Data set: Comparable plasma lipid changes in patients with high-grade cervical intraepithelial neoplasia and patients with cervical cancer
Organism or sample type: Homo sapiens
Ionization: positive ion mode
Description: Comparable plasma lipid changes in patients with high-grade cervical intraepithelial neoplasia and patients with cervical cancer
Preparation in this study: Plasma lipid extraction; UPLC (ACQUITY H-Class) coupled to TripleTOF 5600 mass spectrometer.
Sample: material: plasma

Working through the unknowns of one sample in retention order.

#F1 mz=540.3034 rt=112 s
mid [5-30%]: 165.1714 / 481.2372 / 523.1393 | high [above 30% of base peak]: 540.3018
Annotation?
Tentative composition C26H48NNaO7P+. This scan alone may not settle the call.

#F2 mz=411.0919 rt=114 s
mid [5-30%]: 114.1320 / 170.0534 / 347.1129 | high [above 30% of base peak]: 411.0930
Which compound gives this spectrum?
Likely formula C18H23BrN2O4 ([M+H]+, ion C18H24BrN2O4+).

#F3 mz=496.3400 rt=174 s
low [below 5%]: 104.1071 [C5H14NO+] | mid [5-30%]: 184.0717 [C5H15NO4P+] / 478.3274 [C24H49NO6P+ (loss of H2O)] | high [above 30% of base peak]: 496.3391 [precursor]
Annotation?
Tentative composition C24H51NO7P+.

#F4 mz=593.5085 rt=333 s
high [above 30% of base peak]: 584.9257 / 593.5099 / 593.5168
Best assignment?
Likely inorganic or metal-containing ion. This scan alone may not settle the call.

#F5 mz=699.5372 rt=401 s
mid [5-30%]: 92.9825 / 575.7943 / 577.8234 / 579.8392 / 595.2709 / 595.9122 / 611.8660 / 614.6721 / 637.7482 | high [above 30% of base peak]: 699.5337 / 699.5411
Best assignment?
Likely inorganic or metal-containing ion.

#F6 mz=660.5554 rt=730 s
mid [5-30%]: 269.2267 [C20H29+] / 287.2297 / 339.2864 [C21H39O3+] / 361.2766 / 625.5037 / 625.5214 [C41H69O4+ (loss of H2O + NH3)] / 643.5081 / 643.5224 | high [above 30% of base peak]: 660.5473 / 660.5546 [precursor] / 660.5618 [precursor]
What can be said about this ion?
Ion formula C41H74NO5+; adduct and structure open. This scan alone may not settle the call.
